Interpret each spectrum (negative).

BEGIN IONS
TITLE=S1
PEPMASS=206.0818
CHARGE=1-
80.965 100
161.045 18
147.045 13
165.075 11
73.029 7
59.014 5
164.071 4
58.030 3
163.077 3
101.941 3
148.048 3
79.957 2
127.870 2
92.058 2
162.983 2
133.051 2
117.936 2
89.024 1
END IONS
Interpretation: Composition C11H12NO3-; not identified further. Much of the strong signal is not assigned to this ion. tR 3.7 min. Energy setting: 30.

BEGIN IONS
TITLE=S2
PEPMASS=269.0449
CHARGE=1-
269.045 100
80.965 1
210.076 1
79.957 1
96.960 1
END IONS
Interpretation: Composition C15H9O5-; not identified further. Possibly formed in the source. tR 3.7 min. Energy setting: 30.

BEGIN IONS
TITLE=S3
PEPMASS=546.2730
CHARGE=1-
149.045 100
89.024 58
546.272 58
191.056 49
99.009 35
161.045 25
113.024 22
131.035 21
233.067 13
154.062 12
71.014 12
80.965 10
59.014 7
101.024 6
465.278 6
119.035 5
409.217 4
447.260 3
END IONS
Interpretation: Best ion formula, uncertain: C26H44NO9S-. Another ion of the same compound would help confirm this. tR 3.7 min. Energy setting: 30.
Assigned peaks: 546.272 C26H44NO9S- precursor; 233.067 C9H13O7-; 191.056 C7H11O6-; 161.045 C6H9O5-; 149.045 C5H9O5-; 131.035 C5H7O4-; 119.035 C4H7O4-; 113.024 C5H5O3-; 101.024 C4H5O3-; 99.009 C4H3O3-; 89.024 C3H5O3-; 80.965 HO3S-; 71.014 C3H3O2-; 59.014 C2H3O2-

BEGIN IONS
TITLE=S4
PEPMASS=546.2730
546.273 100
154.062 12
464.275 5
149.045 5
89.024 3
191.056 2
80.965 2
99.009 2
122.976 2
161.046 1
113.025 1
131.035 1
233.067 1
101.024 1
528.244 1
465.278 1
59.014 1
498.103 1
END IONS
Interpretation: Best ion formula, uncertain: C26H44NO9S-. Another ion of the same compound would help confirm this. tR 3.7 min. Energy setting: 30.
Assigned peaks: 546.273 C26H44NO9S- precursor; 233.067 C9H13O7-; 191.056 C7H11O6-; 161.046 C6H9O5-; 149.045 C5H9O5-; 131.035 C5H7O4-; 122.976 C2H3O4S-; 113.025 C5H5O3-; 101.024 C4H5O3-; 99.009 C4H3O3-; 89.024 C3H5O3-; 80.965 HO3S-; 59.014 C2H3O2-

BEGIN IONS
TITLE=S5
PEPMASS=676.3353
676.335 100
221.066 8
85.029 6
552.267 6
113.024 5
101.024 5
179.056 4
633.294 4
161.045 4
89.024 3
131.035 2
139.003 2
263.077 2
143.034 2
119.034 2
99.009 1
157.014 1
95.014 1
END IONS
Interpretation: Unassigned. tR 3.7 min. Energy setting: 30.

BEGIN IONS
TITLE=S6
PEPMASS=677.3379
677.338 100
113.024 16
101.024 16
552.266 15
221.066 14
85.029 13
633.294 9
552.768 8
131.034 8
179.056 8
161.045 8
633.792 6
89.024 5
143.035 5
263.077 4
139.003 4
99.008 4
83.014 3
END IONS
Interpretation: Unassigned. The spectrum may be mixed. tR 3.8 min. Energy setting: 30.

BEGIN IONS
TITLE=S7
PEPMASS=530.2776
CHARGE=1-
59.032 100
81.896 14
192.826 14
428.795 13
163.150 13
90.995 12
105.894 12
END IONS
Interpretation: Best ion formula, uncertain: C26H44NO8S-. A better scan would help confirm this. Much of the strong signal is not assigned to this ion. tR 3.8 min. Energy setting: 30.

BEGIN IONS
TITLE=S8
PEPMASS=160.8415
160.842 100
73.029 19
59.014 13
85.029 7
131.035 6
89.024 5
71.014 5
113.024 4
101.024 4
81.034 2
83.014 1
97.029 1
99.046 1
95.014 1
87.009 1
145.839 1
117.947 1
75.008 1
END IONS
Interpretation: Unknown. tR 3.8 min. Energy setting: 30.

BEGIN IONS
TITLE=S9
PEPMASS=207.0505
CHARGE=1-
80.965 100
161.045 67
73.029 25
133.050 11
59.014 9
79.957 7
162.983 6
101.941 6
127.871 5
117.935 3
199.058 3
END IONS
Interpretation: Composition C7H11O7-; not identified further. tR 3.8 min. Energy setting: 30.
Assigned peaks: 161.045 C6H9O5- loss of CH2O2; 133.050 C5H9O4- loss of C2H2O3; 73.029 C3H5O2-; 59.014 C2H3O2-

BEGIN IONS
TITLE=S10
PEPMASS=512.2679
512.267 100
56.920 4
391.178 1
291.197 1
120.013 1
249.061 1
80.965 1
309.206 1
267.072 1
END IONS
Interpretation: Best ion formula, uncertain: C26H42NO7S-. Likely class: Steroids and steroid derivatives. Another ion of the same compound would help confirm this. tR 3.8 min. Energy setting: 30.
Assigned peaks: 512.267 C26H42NO7S- precursor; 391.178 C18H31O7S-; 309.206 C18H29O4-; 291.197 C18H27O3-; 267.072 C16H13NOS-•; 249.061 C16H11NS-•; 120.013 C3H6NO2S-; 80.965 HO3S-

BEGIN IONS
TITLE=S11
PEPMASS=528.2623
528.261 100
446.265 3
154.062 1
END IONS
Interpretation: Best ion formula, uncertain: C26H42NO8S-. A better scan would help confirm this. tR 3.8 min. Energy setting: 30.

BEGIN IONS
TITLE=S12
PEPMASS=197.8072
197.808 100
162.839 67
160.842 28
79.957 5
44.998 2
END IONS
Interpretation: Likely inorganic or metal-containing ion. A better scan would help confirm this. tR 3.8 min. Energy setting: 30.

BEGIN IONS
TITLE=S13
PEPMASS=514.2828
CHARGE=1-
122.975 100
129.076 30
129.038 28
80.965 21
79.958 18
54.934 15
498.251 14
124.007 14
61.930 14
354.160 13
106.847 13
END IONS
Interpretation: Ion C26H44NO7S-, likely [M-H]- of C26H45NO7S; structure open. Likely class: Steroids and steroid derivatives. tR 3.8 min. Energy setting: 30.
Possible structures for C26H45NO7S [M-H]- (probability): CC(CCC(=O)NCCS(=O)(=O)O)C1CCC2C3CC(O)C4CC(O)CCC4(C)C3CC(O)C12C (20%); CC(CCC(=O)NCCS(=O)(=O)O)C1CCC2C3(O)CCC4CC(O)CCC4(C)C3CC(O)C12C (8%); taurohyocholic acid, CC(CCC(=O)NCCS(=O)(=O)O)C1CCC2C3C(O)C(O)C4CC(O)CCC4(C)C3CCC12C (3%); other (69%)
Assigned peaks: 498.251 C25H40NO7S- loss of CH4; 129.038 C6H9OS-; 124.007 C2H6NO3S-; 122.975 C2H3O4S-; 80.965 HO3S-

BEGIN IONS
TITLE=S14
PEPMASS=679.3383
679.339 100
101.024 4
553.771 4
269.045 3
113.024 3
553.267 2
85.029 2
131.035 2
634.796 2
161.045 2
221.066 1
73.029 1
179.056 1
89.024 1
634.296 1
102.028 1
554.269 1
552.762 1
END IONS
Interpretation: Unknown. The spectrum may be mixed. tR 3.8 min. Energy setting: 30.

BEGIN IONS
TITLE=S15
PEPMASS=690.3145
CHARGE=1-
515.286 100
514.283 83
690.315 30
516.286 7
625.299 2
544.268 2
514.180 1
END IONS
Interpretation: Ion C32H52NO13S-, likely [M-H]- of C32H53NO13S; structure open. A better scan would help confirm this. tR 3.8 min. Energy setting: 30.
Assigned peaks: 690.315 C32H52NO13S- precursor; 515.286 C26H43O10-; 514.283 C26H44NO7S-

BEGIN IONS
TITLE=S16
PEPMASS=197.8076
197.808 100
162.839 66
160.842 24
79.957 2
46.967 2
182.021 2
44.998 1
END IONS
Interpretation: Likely inorganic or metal-containing ion. A better scan would help confirm this. tR 3.8 min. Energy setting: 30.

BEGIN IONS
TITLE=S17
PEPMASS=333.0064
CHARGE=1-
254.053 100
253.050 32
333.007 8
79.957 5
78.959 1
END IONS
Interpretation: Best ion formula, uncertain: C15H9O7S-. A better scan would help confirm this. Much of the strong signal is not assigned to this ion. tR 3.8 min. Energy setting: 30.

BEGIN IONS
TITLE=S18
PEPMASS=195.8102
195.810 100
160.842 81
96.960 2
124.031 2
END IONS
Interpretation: Likely inorganic or metal-containing ion. A better scan would help confirm this. tR 3.8 min. Energy setting: 30.

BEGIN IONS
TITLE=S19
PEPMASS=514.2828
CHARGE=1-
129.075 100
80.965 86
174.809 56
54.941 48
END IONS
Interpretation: Best ion formula, uncertain: C26H44NO7S-. tR 3.8 min. Energy setting: 30.

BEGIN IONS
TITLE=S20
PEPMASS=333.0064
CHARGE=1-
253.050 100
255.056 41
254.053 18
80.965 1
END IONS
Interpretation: Ion C15H9O7S-, likely [M-H]- of C15H10O7S; structure open. tR 3.8 min. Energy setting: 30.
Possible structures for C15H10O7S [M-H]- (probability): Daidzein 4'-sulfate, O=c1c(-c2ccc(OS(=O)(=O)O)cc2)coc2cc(O)ccc12 (5%); (8-hydroxy-4-oxo-2-phenylchromen-7-yl) hydrogen sulfate, O=c1cc(-c2ccccc2)oc2c(O)c(OS(=O)(=O)O)ccc12 (5%); O=c1cc(-c2ccc(OS(=O)(=O)O)c(O)c2)oc2ccccc12 (in silico) (3%); other (87%)
Assigned peaks: 253.050 C15H9O4- loss of SO3

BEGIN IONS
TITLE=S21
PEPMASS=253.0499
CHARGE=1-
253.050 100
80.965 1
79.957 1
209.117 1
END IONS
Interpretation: Best ion formula, uncertain: C15H9O4-. A better scan would help confirm this. tR 3.9 min. Energy setting: 30.

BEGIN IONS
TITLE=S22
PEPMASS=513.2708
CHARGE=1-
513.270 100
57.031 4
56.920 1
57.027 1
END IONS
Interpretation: Best ion formula, uncertain: C26H41O10-. Another ion of the same compound would help confirm this. tR 3.9 min. Energy setting: 30.

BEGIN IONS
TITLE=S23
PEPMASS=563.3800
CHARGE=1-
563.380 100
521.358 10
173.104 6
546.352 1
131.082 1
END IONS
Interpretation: Likely Arg-CA, CC(CCC(=O)NC(CCCNC(=N)N)C(=O)O)C1CCC2C3C(O)CC4CC(O)CCC4(C)C3CC(O)C12C or a close isomer (C30H52N4O6, [M-H]-). Likely class: Steroids and steroid derivatives. tR 3.9 min. Energy setting: 30.
Assigned peaks: 563.380 C30H51N4O6- precursor; 546.352 C30H48N3O6- loss of NH3; 521.358 C29H49N2O6- loss of CH2N2; 173.104 C6H13N4O2-; 131.082 C5H11N2O2-

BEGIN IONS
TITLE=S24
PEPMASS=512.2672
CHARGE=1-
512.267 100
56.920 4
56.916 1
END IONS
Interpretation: Best ion formula, uncertain: C26H42NO7S-. Another ion of the same compound would help confirm this. tR 3.9 min. Energy setting: 30.

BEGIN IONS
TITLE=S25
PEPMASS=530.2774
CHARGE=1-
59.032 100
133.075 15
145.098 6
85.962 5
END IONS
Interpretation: Best ion formula, uncertain: C26H44NO8S-. A better scan would help confirm this. Much of the strong signal is not assigned to this ion. tR 3.9 min. Energy setting: 30.

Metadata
Species: Mus musculus
Acquired on: Thermo Orbitrap Exploris 120
Treatment: sodium fluoride (gavage)
Dose: 12 mg/kg
Material: ileal contents
Extract: 80% methanol-water
Time: 8 weeks
Strain: C57BL/6J
Title: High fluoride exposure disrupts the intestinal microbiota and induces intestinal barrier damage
